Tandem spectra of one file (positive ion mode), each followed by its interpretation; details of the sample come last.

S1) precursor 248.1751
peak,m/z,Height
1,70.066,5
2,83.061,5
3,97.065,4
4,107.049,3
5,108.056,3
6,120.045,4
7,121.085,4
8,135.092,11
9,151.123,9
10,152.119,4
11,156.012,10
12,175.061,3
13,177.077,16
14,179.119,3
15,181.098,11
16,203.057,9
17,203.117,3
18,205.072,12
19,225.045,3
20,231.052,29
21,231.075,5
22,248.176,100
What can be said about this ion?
Losses from the precursor: C2H7N to 203.117. Small ions: 152.119 C8H14N3+, 151.123 C9H15N2+, 135.092 C8H11N2+, 107.049 C7H7O+, 97.065 C6H9O+, 83.061 C4H7N2+. No confident formula. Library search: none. It comes off at 1.3 min.

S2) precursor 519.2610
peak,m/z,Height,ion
1,74.097,7,C4H12N+
2,86.097,11,C5H12N+
3,107.050,9,C7H7O+
4,136.076,31,C8H10NO+
5,151.051,9,C7H7N2O2+
6,152.058,46,C7H8N2O2+•
7,167.053,4,
8,171.113,7,C8H15N2O2+
9,187.123,11,C12H15N2+
10,211.144,5,C11H19N2O2+
11,215.117,17,C13H15N2O+
12,243.085,7,
13,243.113,100,C14H15N2O2+
14,249.160,8,C14H21N2O2+
15,277.156,24,C15H21N2O3+
Identity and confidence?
Tentative composition C29H35N4O5+. (p = 0.51). It comes off at 1.5 min.

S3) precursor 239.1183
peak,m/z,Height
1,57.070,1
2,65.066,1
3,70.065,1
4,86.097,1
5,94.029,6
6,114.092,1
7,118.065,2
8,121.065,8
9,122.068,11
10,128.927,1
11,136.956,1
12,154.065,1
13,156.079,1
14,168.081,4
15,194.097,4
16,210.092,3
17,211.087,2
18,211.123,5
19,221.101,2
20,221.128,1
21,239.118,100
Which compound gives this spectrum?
Losses from the precursor: CO to 211.123, C2H4 to 211.087, CH3NO to 194.097. Small ions: 121.065 C8H9O+, 118.065 C8H8N+, 114.092 C6H12NO+, 94.029 C5H4NO+, 86.097 C5H12N+, 70.065 C4H8N+, 57.070 C4H9+. No confident formula. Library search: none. It comes off at 1.3 min.

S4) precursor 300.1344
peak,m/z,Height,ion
1,70.066,66,C4H8N+
2,113.071,11,C5H9N2O+
3,120.081,6,C8H10N+
4,125.071,4,C6H9N2O+
5,130.065,18,C9H8N+
6,139.087,38,C7H11N2O+
7,146.060,15,C9H8NO+
8,150.079,8,
9,155.082,36,C7H11N2O2+
10,157.076,56,C10H9N2+
11,158.060,13,C10H8NO+
12,167.082,28,C8H11N2O2+
13,175.087,59,C10H11N2O+
14,179.081,17,C9H11N2O2+
15,185.071,19,C11H9N2O+
16,241.097,3,
17,254.129,33,C15H16N3O+ (CH2O2 lost)
18,272.138,4,
19,282.124,100,C16H16N3O2+ (H2O lost)
20,300.134,39,C16H18N3O3+ (precursor)
Annotation?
[M+H]+ of C16H17N3O3; a weak lead is O=C1C2CC3(O)c4ccccc4NC3N2C(=O)C2CCCN12 or something close to it. (p = 0.53). It comes off at 1.5 min.
Candidates for C16H17N3O3 [M+H]+, with the chance of each: O=C1C2CC3(O)c4ccccc4NC3N2C(=O)C2CCCN12, p=53%; not listed, p=47%

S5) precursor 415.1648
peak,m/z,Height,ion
1,86.097,40,C5H12N+
2,92.050,4,C6H6N+
3,108.045,10,C6H6NO+
4,112.113,6,C7H14N+
5,114.092,6,C6H12NO+
6,140.107,19,C8H14NO+
7,156.011,66,C6H6NO2S+
8,157.134,9,C8H17N2O+
9,185.129,100,C9H17N2O2+
10,231.044,4,C8H11N2O4S+
Best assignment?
Likely formula C17H26N4O6S ([M+H]+, ion C17H27N4O6S+). (p = 0.89). It comes off at 1.2 min.

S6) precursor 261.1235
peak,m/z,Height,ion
1,70.066,6,C4H8N+
2,86.061,14,C4H8NO+
3,91.055,4,
4,114.055,16,C5H8NO2+
5,120.081,100,C8H10N+
6,131.049,4,
7,136.076,5,C8H10NO+
8,160.112,12,C11H14N+
9,170.069,5,
10,170.096,7,C12H12N+ (C2H5NO3 lost)
11,187.123,53,C12H15N2+ (C2H2O3 lost)
12,188.107,8,C12H14NO+ (C2H3NO2 lost)
13,215.118,64,C13H15N2O+ (CH2O2 lost)
14,243.113,21,C14H15N2O2+ (H2O lost)
15,261.123,20,C14H17N2O3+ (precursor)
Identity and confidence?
[M+H]+ of C14H16N2O3; probably cyclo(-L-Phe-D-6-Hyp), O=C1C(Cc2ccccc2)N=C(O)C2(O)CCCN12 or a near isomer. Class: Carboxylic acids and derivatives. (p = 0.73). It comes off at 1.5 min.
Candidates for C14H16N2O3 [M+H]+, with the chance of each: cyclo(Phe-4-Hyp), O=C1C(Cc2ccccc2)N=C(O)C2CC(O)CN12, p=30%; cyclo(-L-Phe-D-6-Hyp), O=C1C(Cc2ccccc2)N=C(O)C2(O)CCCN12, p=22%; O=C1NC(Cc2ccccc2)C(=O)N2CCC(O)C12, p=8%; 3S-hydroxylcyclo(S-Pro-S-Phe), O=C1NC(Cc2ccccc2)C(=O)N2C(O)CCC12, p=6%; not listed, p=34%

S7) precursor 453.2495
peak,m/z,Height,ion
1,70.066,21,C4H8N+
2,151.051,3,
3,152.058,22,C7H8N2O2+•
4,183.150,8,C10H19N2O+
5,187.123,4,
6,211.144,100,C11H19N2O2+
7,215.118,6,C13H15N2O+
8,224.057,4,
9,243.113,37,C14H15N2O2+
10,369.230,3,
Best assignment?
Tentative composition C25H33N4O4+. (p = 0.77). It comes off at 1.5 min.

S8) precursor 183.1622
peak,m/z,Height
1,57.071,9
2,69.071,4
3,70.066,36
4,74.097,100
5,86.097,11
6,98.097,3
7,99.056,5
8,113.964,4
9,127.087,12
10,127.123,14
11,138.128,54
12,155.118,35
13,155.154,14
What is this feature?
Small ions: 155.154 C9H19N2+, 138.128 C9H16N+, 127.123 C7H15N2+, 86.097 C5H12N+, 74.097 C4H12N+. No confident formula. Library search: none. It comes off at 1.6 min.

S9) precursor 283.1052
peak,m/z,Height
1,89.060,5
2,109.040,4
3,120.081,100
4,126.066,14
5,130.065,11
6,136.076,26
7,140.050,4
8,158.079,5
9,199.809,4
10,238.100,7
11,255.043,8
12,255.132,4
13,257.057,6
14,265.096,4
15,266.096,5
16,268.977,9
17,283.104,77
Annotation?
Small ions: 136.076 C8H10NO+, 130.065 C9H8N+, 126.066 C5H8N3O+, 120.081 C8H10N+, 89.060 C4H9O2+. Often a marker: 136.076 (tyrosine immonium), 120.081 (phenylalanine immonium); isomers are possible. No confident formula. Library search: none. It comes off at 1.5 min.

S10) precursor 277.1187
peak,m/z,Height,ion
1,56.050,8,C3H6N+
2,70.066,46,C4H8N+
3,84.045,28,C4H6NO+
4,86.097,14,C5H12N+
5,120.081,100,C8H10N+
6,123.044,37,C7H7O2+
7,135.044,9,C8H7O2+
8,152.071,42,C8H10NO2+
9,155.081,14,C7H11N2O2+
10,167.081,9,C8H11N2O2+
11,168.053,12,C7H8N2O3+•
12,185.071,9,C11H9N2O+ (C3H8O3 lost)
13,186.092,14,C12H12NO+ (C2H5NO3 lost)
14,197.129,13,
15,199.087,32,C12H11N2O+ (C2H6O3 lost)
16,203.117,7,
17,213.104,21,
18,231.113,40,C13H15N2O2+ (CH2O2 lost)
19,241.097,43,C14H13N2O2+ (2 H2O lost)
20,249.124,12,C13H17N2O3+ (CO lost)
21,259.108,73,C14H15N2O3+ (H2O lost)
22,277.118,79,C14H17N2O4+ (precursor)
What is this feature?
[M+H]+ of C14H16N2O4; a weak lead is JS-3, O=C1NC(Cc2ccc(O)c(O)c2)C(=O)N2CCCC12 or something close to it. Class: Carboxylic acids and derivatives. (p = 0.51). It comes off at 1.3 min.
Candidates for C14H16N2O4 [M+H]+, with the chance of each: JS-3, O=C1NC(Cc2ccc(O)c(O)c2)C(=O)N2CCCC12, p=29%; not listed, p=71%

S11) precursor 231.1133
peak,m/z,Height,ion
1,84.045,8,C4H6NO+
2,91.055,12,C7H7+
3,108.045,21,C6H6NO+
4,113.071,22,C5H9N2O+
5,120.081,16,C8H10N+
6,127.087,10,C6H11N2O+
7,130.065,22,C9H8N+
8,144.081,8,C10H10N+ (C3H5NO2 lost)
9,146.060,21,C9H8NO+ (C4H7NO lost)
10,154.065,7,C11H8N+ (C2H7NO2 lost)
11,155.118,12,
12,156.012,39,
13,158.097,100,C11H12N+ (C2H3NO2 lost)
14,168.081,19,C12H10N+ (CH5NO2 lost)
15,181.097,12,C9H13N2O2+ (C4H2 lost)
16,183.113,72,
17,186.091,7,C12H12NO+ (CH3NO lost)
18,188.070,31,C11H10NO2+ (C2H5N lost)
19,199.017,13,
20,203.117,8,
21,214.086,21,C13H12NO2+ (NH3 lost)
22,231.114,17,C13H15N2O2+ (precursor)
Annotation?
[M+H]+ of C13H14N2O2; probably Tetrahydroharman-3-carboxylic acid, CC1NC(C(=O)O)Cc2c1[nH]c1ccccc21 or a near isomer. (p = 0.80). It comes off at 1.4 min.
Candidates for C13H14N2O2 [M+H]+, with the chance of each: Tetrahydroharman-3-carboxylic acid, CC1NC(C(=O)O)Cc2c1[nH]c1ccccc21, p=39%; not listed, p=61%

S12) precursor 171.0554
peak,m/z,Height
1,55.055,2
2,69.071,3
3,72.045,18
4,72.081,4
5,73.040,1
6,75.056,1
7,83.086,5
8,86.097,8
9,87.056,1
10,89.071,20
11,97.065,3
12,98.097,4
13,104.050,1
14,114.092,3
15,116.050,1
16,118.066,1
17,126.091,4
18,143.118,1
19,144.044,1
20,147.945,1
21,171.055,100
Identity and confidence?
Ion formula C10H7N2O+; adduct and structure open. This ion alone may not settle the call. It comes off at 1.4 min.

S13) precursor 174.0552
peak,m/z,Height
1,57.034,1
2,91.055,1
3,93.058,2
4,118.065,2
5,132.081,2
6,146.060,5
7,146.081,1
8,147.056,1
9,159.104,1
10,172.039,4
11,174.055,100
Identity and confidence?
Ion formula C10H8NO2+; adduct and structure open. It comes off at 1.3 min.

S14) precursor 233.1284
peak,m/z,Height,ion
1,70.066,13,C4H8N+
2,86.061,15,C4H8NO+
3,91.055,6,C7H7+
4,92.050,4,C6H6N+
5,108.045,9,C6H6NO+
6,108.056,4,
7,120.081,100,C8H10N+
8,131.049,14,C9H7O+
9,132.860,4,
10,134.060,4,
11,139.050,4,C6H7N2O2+ (C7H10 lost)
12,158.006,15,
13,162.093,3,
14,181.097,6,C9H13N2O2+ (C4H4 lost)
15,183.103,13,
16,187.123,5,C12H15N2+ (CH2O2 lost)
17,188.072,3,
18,215.082,6,
19,216.101,7,C13H14NO2+ (NH3 lost)
20,233.127,26,C13H17N2O2+ (precursor)
What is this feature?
Likely formula C13H16N2O2 ([M+H]+, ion C13H17N2O2+). Class: Carboxylic acids and derivatives. (p = 0.82). It comes off at 1.3 min.
Candidates for C13H16N2O2 [M+H]+, with the chance of each: NC(Cc1ccccc1)C(=O)N1CCCC1=O (in silico), p=9%; 3-benzyl-1,6-dimethylpiperazine-2,5-dione, CC1C(=O)NC(Cc2ccccc2)C(=O)N1C, p=4%; not listed, p=87%

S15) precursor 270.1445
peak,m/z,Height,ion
1,69.070,11,C5H9+
2,70.066,5,C4H8N+
3,74.097,5,C4H12N+
4,86.097,100,C5H12N+
5,87.056,17,C3H7N2O+
6,88.040,6,C3H6NO2+
7,108.056,6,C5H6N3+
8,110.097,9,C7H12N+
9,115.051,15,C4H7N2O2+
10,138.091,6,C8H12NO+
11,155.118,9,C8H15N2O+
12,156.102,57,C8H14NO2+
13,157.061,12,C6H9N2O3+
14,183.113,7,C9H15N2O2+ (C3H5NO2 lost)
15,195.113,5,C10H15N2O2+ (C2H5NO2 lost)
16,197.129,29,C10H17N2O2+ (C2H3NO2 lost)
17,207.113,11,C11H15N2O2+ (CH5NO2 lost)
18,211.123,6,
19,225.102,6,
20,225.123,51,
21,253.136,7,
22,270.146,22,C12H20N3O4+ (precursor)
Best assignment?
Tentative composition C12H20N3O4+. (p = 0.89). It comes off at 1.5 min.

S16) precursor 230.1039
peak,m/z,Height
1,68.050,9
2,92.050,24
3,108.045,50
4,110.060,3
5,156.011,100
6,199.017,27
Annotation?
Likely formula C10H16N2O2S ([M+H]+, ion C10H17N2O2S+). The selected precursor is its M+1 isotope peak. (p = 0.81). It comes off at 1.2 min.

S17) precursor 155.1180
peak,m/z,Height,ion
1,55.019,1,
2,69.071,4,C5H9+ (C3H6N2O lost)
3,71.061,1,C3H7N2+ (C5H8O lost)
4,72.045,5,C3H6NO+ (C5H9N lost)
5,72.938,3,
6,84.081,6,C5H10N+ (C3H5NO lost)
7,85.077,1,
8,86.097,23,C5H12N+ (C3H3NO lost)
9,87.056,2,C3H7N2O+ (C5H8 lost)
10,90.948,1,
11,91.055,1,C7H7+ (CH8N2O lost)
12,96.081,2,C6H10N+ (C2H5NO lost)
13,98.097,10,C6H12N+ (C2H3NO lost)
14,99.056,10,C4H7N2O+ (C4H8 lost)
15,100.113,3,C6H14N+ (C2HNO lost)
16,110.097,2,C7H12N+ (CH3NO lost)
17,112.063,7,
18,113.071,1,
19,113.964,3,
20,127.123,30,C7H15N2+ (CO lost)
21,131.974,2,
22,155.118,100,C8H15N2O+ (precursor)
What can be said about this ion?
Likely formula C8H14N2O ([M+H]+, ion C8H15N2O+). (p = 0.75). It comes off at 1.4 min.

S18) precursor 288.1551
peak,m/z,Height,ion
1,60.045,100,C2H6NO+
2,86.097,24,C5H12N+
3,87.056,4,
4,88.040,3,
5,105.066,21,C3H9N2O2+
6,138.091,8,C8H12NO+
7,156.102,26,C8H14NO2+
8,225.123,5,C11H17N2O3+ (CH5NO2 lost)
9,270.145,3,
Annotation?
Tentative composition C12H22N3O5+. This ion alone may not settle the call. (p = 0.78). It comes off at 1.5 min.

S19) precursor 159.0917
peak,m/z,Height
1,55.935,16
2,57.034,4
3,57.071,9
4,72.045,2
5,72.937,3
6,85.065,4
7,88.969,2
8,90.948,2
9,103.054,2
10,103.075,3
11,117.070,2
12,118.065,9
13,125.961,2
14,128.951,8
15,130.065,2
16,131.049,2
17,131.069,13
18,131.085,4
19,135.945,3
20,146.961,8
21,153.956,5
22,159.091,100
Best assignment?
Tentative composition C10H11N2+. The call may need more than this one scan. It comes off at 1.6 min.

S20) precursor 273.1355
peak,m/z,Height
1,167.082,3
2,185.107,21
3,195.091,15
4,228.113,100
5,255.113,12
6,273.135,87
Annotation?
Losses from the precursor: CH3NO to 228.113. Tentative formulas, best first: C14H17N4O2+ (score 0.22, explains 68%). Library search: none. It comes off at 1.3 min.

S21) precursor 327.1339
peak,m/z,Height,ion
1,107.050,45,C7H7O+
2,114.043,6,
3,119.050,4,C8H7O+
4,136.076,100,C8H10NO+
5,193.098,3,
6,221.092,12,C11H13N2O3+
7,254.119,6,C16H16NO2+ (C2H3NO2 lost)
8,299.139,6,
9,327.136,7,C18H19N2O4+ (precursor)
Best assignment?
[M+H]+ of C18H18N2O4; probably O=C1NC(Cc2ccc(O)cc2)C(=O)NC1Cc1ccc(O)cc1 or a near isomer. (p = 0.79). It comes off at 1.2 min.
Candidates for C18H18N2O4 [M+H]+, with the chance of each: O=C1NC(Cc2ccc(O)cc2)C(=O)NC1Cc1ccc(O)cc1, p=79%; not listed, p=21%

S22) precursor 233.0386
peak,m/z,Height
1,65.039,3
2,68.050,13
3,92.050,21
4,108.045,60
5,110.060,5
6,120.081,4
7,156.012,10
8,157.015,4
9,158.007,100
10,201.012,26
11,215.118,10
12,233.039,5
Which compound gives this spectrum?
Losses from the precursor: CH4O to 201.012, C2H5NO2 to 158.007. Small ions: 108.045 C6H6NO+, 92.050 C6H6N+. Tentative formulas, best first: C11H9N2O2S+ (score 0.35, explains 62%). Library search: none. It comes off at 1.2 min.

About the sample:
Species: Bacillus subtilis
Treatment: asulam
Title: ChemProp2-Xenobiotic Metabolism
Keywords: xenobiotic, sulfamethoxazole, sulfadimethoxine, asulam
